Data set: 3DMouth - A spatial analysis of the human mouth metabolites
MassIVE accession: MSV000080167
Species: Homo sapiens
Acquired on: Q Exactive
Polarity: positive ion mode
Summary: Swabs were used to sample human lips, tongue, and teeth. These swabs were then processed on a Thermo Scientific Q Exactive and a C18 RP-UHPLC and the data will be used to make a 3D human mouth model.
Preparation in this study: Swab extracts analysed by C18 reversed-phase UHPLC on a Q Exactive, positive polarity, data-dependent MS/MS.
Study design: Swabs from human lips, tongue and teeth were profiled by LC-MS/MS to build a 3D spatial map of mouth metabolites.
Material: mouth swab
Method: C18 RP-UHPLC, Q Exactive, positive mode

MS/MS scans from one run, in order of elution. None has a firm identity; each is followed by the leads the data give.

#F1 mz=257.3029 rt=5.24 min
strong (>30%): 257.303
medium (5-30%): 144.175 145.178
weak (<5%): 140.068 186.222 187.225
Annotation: Ion formula C17H38N+; adduct and structure open. What was isolated is the M+1 isotope of that ion.

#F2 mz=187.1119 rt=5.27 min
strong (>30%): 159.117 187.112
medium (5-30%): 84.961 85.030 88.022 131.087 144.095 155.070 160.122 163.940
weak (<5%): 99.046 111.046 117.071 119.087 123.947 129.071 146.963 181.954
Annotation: Best ion formula, uncertain: C13H15O+. This scan alone may not settle the call.
Peak formulas, by exact mass: 187.112 C13H15O+ precursor; 159.117 C12H15+ loss of CO; 131.087 C10H11+ loss of C3H4O; 129.071 C10H9+ loss of C3H6O; 119.087 C9H11+ loss of C4H4O; 117.071 C9H9+ loss of C4H6O

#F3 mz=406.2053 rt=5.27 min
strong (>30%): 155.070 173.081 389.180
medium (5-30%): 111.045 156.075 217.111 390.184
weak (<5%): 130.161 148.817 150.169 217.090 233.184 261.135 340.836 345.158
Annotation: Tentatively 1,4,7,14,17-pentaoxacyclotricosane-8,13,18,23-tetrone, O=C1CCCCC(=O)OCCOC(=O)CCCCC(=O)OCCOCCO1 or a related isomer (C18H28O9, [M+NH4]+).
Peak formulas, by exact mass: 389.180 C18H29O9+ loss of NH3; 345.158 C16H25O8+ loss of C2H7NO; 261.135 C12H21O6+; 173.081 C8H13O4+; 155.070 C8H11O3+; 111.045 C6H7O2+
Structure candidates for C18H28O9 [M+NH4]+, most likely first: 1,4,7,14,17-pentaoxacyclotricosane-8,13,18,23-tetrone, O=C1CCCCC(=O)OCCOC(=O)CCCCC(=O)OCCOCCO1 (36%); something else (64%)

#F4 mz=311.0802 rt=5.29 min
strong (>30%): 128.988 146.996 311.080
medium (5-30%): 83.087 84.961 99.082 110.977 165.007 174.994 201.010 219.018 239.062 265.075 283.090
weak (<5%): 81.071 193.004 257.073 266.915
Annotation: Losses from the precursor: CH2O2 to 265.075. Low-mass fragments fit 83.087 C6H11+. Ranked ion formulas (unconfirmed): C12H15N4O4S+ (score 0.48, explains 89%); C11H21O6P2+ (score 0.31, explains 89%). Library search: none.

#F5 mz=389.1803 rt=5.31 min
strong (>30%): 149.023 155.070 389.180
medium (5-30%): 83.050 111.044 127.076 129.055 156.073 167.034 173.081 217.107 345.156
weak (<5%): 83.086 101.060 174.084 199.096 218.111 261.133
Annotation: Tentatively 1,4,7,14,17-pentaoxacyclotricosane-8,13,18,23-tetrone, O=C1CCCCC(=O)OCCOC(=O)CCCCC(=O)OCCOCCO1 (C18H28O9, [M+H]+).
Peak formulas, by exact mass: 389.180 C18H29O9+ precursor; 345.156 C16H25O8+ loss of C2H4O; 261.133 C12H21O6+; 217.107 C10H17O5+; 173.081 C8H13O4+; 167.034 C8H7O4+; 155.070 C8H11O3+; 149.023 C8H5O3+; 129.055 C6H9O3+; 127.076 C7H11O2+; 111.044 C6H7O2+; 83.050 C5H7O+
Structure candidates for C18H28O9 [M+H]+, most likely first: 1,4,7,14,17-pentaoxacyclotricosane-8,13,18,23-tetrone, O=C1CCCCC(=O)OCCOC(=O)CCCCC(=O)OCCOCCO1 (65%); something else (35%)

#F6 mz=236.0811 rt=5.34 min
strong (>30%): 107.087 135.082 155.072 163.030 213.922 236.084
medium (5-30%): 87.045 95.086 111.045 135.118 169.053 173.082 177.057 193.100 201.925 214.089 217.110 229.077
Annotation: Low-mass fragments fit 87.045 C4H7O2+. No confident formula. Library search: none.

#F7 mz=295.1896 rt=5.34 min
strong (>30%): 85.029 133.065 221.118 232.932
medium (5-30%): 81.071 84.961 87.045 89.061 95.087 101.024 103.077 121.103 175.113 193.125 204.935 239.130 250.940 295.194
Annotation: Best ion formula, uncertain: C17H27O4+. This scan alone may not settle the call.
Peak formulas, by exact mass: 295.194 C17H27O4+ precursor; 239.130 C13H19O4+ loss of C4H8; 221.118 C13H17O3+ loss of C4H10O; 193.125 C12H17O2+; 175.113 C12H15O+; 133.065 C9H9O+; 121.103 C9H13+; 103.077 C5H11O2+; 101.024 C4H5O3+; 95.087 C7H11+; 87.045 C4H7O2+; 85.029 C4H5O2+; 81.071 C6H9+

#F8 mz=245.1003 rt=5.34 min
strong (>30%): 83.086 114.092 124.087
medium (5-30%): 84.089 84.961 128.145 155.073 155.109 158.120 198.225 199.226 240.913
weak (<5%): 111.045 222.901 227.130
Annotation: Low-mass fragments fit 158.120 C8H16NO2+, 155.109 C9H15O2+, 83.086 C6H11+. No confident formula. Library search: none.

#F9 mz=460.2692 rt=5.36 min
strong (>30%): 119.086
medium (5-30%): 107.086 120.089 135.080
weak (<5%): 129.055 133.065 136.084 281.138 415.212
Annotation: Best ion formula, uncertain: C26H38NO6+. This scan alone may not settle the call.
Peak formulas, by exact mass: 415.212 C24H31O6+ loss of C2H7N; 135.080 C9H11O+; 119.086 C9H11+; 107.086 C8H11+

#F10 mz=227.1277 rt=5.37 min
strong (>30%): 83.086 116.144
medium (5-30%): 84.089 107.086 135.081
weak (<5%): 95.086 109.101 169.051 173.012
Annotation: Tentatively 1,6-Bis(acryloyloxy)hexane, C=CC(=O)OCCCCCCOC(=O)C=C (C12H18O4, [M+H]+).
Peak formulas, by exact mass: 169.051 C8H9O4+ loss of C4H10; 135.081 C9H11O+ loss of C3H8O3; 107.086 C8H11+; 83.086 C6H11+
Structure candidates for C12H18O4 [M+H]+, most likely first: 1,6-Bis(acryloyloxy)hexane, C=CC(=O)OCCCCCCOC(=O)C=C (60%); something else (40%)

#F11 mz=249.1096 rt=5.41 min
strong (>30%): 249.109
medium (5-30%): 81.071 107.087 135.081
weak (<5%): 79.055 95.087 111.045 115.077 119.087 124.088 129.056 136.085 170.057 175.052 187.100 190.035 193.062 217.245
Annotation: Ion C12H18NaO4+, likely [M+Na]+ of C12H18O4; structure open. This scan alone may not settle the call.
Peak formulas, by exact mass: 249.109 C12H18NaO4+ precursor; 135.081 C9H11O+; 129.056 C6H9O3+; 119.087 C9H11+; 115.077 C6H11O2+; 111.045 C6H7O2+; 107.087 C8H11+; 95.087 C7H11+; 81.071 C6H9+; 79.055 C6H7+
Structure candidates for C12H18O4 [M+Na]+, most likely first: CCCCOC(=O)C1=CC(=O)CC(C)(C)O1 (18%); something else (82%)

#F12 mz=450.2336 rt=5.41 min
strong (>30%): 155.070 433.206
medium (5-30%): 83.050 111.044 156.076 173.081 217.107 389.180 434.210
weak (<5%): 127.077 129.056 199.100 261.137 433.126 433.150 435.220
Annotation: Likely 1,4,7,14,17,20-hexaoxacyclohexacosane-8,13,21,26-tetrone, O=C1CCCCC(=O)OCCOCCOC(=O)CCCCC(=O)OCCOCCO1 (C20H32O10, [M+NH4]+). Class: Carboxylic acids and derivatives.
Peak formulas, by exact mass: 433.206 C20H33O10+ loss of NH3; 389.180 C18H29O9+ loss of C2H7NO; 217.107 C10H17O5+; 173.081 C8H13O4+; 155.070 C8H11O3+; 111.044 C6H7O2+; 83.050 C5H7O+
Structure candidates for C20H32O10 [M+NH4]+, most likely first: 1,4,7,14,17,20-hexaoxacyclohexacosane-8,13,21,26-tetrone, O=C1CCCCC(=O)OCCOCCOC(=O)CCCCC(=O)OCCOCCO1 (74%); something else (26%)

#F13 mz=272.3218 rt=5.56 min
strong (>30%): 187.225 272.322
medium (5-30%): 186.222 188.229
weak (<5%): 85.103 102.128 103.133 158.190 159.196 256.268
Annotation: Best ion formula, uncertain: C18H40N+. What was isolated is the M+2 isotope of that ion.

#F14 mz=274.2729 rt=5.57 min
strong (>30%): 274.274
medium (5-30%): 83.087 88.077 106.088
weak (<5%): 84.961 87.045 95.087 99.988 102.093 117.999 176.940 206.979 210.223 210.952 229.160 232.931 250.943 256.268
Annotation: Ion formula C16H36NO2+; adduct and structure open. This scan alone may not settle the call.

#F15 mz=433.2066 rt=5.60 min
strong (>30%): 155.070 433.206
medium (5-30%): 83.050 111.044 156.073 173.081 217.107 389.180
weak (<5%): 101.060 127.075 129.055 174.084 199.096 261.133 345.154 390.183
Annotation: Tentatively 1,4,7,14,17,20-hexaoxacyclohexacosane-8,13,21,26-tetrone, O=C1CCCCC(=O)OCCOCCOC(=O)CCCCC(=O)OCCOCCO1 (C20H32O10, [M+H]+).
Peak formulas, by exact mass: 433.206 C20H33O10+ precursor; 389.180 C18H29O9+ loss of C2H4O; 217.107 C10H17O5+; 173.081 C8H13O4+; 155.070 C8H11O3+; 129.055 C6H9O3+; 127.075 C7H11O2+; 111.044 C6H7O2+; 83.050 C5H7O+
Structure candidates for C20H32O10 [M+H]+, most likely first: 1,4,7,14,17,20-hexaoxacyclohexacosane-8,13,21,26-tetrone, O=C1CCCCC(=O)OCCOCCOC(=O)CCCCC(=O)OCCOCCO1 (67%); something else (33%)

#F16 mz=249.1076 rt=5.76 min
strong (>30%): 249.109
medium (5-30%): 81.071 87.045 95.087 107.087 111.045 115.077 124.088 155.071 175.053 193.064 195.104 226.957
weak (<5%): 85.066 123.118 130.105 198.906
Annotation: Best ion formula, uncertain: C12H18NaO4+. This scan alone may not settle the call.
Peak formulas, by exact mass: 249.109 C12H18NaO4+ precursor; 195.104 C11H15O3+ loss of CH3NaO; 155.071 C8H11O3+ loss of C4H7NaO; 123.118 C9H15+; 115.077 C6H11O2+; 111.045 C6H7O2+; 107.087 C8H11+; 95.087 C7H11+; 87.045 C4H7O2+; 85.066 C5H9O+; 81.071 C6H9+

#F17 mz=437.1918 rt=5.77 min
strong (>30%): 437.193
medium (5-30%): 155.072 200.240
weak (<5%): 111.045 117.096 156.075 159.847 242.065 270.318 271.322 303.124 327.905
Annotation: Best ion formula, uncertain: C24H30NaO6+. This scan alone may not settle the call.

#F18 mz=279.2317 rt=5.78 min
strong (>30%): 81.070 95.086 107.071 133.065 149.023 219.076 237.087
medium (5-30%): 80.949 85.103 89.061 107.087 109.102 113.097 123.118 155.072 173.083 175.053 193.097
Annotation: Best ion formula, uncertain: C18H31O2+. Some main peaks are unassigned, so the spectrum may be mixed.

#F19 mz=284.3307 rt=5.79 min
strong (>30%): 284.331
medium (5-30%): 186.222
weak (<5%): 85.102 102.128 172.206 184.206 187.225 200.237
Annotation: Best ion formula, uncertain: C19H42N+.
Peak formulas, by exact mass: 284.331 C19H42N+ precursor; 186.222 C12H28N+ loss of C7H14; 102.128 C6H16N+

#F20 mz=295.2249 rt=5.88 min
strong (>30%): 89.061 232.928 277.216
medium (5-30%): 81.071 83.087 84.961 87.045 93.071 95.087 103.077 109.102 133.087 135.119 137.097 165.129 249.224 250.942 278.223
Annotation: Best ion formula, uncertain: C18H31O3+.
Peak formulas, by exact mass: 277.216 C18H29O2+ loss of H2O; 249.224 C17H29O+ loss of CH2O2; 165.129 C11H17O+; 137.097 C9H13O+; 135.119 C10H15+; 109.102 C8H13+; 103.077 C5H11O2+; 95.087 C7H11+; 93.071 C7H9+; 87.045 C4H7O2+; 83.087 C6H11+; 81.071 C6H9+

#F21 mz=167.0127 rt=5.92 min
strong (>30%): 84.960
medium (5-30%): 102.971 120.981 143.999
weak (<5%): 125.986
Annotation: Likely inorganic or metal-containing ion.

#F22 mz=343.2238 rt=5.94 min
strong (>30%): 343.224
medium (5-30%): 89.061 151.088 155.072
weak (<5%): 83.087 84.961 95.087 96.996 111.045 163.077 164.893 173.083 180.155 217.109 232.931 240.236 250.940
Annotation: Best ion formula, uncertain: C20H32NaO3+. This scan alone may not settle the call.

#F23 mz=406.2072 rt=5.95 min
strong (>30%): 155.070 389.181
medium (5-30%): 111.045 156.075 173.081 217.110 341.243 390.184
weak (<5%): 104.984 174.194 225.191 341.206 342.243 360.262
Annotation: Tentatively 1,4,7,14,17-pentaoxacyclotricosane-8,13,18,23-tetrone, O=C1CCCCC(=O)OCCOC(=O)CCCCC(=O)OCCOCCO1 or a related isomer (C18H28O9, [M+NH4]+).
Peak formulas, by exact mass: 389.181 C18H29O9+ loss of NH3; 217.110 C10H17O5+; 173.081 C8H13O4+; 155.070 C8H11O3+; 111.045 C6H7O2+
Structure candidates for C18H28O9 [M+NH4]+, most likely first: 1,4,7,14,17-pentaoxacyclotricosane-8,13,18,23-tetrone, O=C1CCCCC(=O)OCCOC(=O)CCCCC(=O)OCCOCCO1 (38%); something else (62%)

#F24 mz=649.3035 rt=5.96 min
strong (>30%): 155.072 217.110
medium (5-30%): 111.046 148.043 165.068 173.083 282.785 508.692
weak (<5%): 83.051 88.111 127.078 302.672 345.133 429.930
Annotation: Best ion formula, uncertain: C30H49O15+. This ion alone may not settle the call.
Peak formulas, by exact mass: 345.133 C19H21O6+; 217.110 C10H17O5+; 173.083 C8H13O4+; 155.072 C8H11O3+; 127.078 C7H11O2+; 111.046 C6H7O2+

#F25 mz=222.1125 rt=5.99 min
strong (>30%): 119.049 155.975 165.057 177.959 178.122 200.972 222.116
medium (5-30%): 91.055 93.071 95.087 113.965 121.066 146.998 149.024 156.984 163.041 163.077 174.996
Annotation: Best ion formula, uncertain: C12H16NO3+.
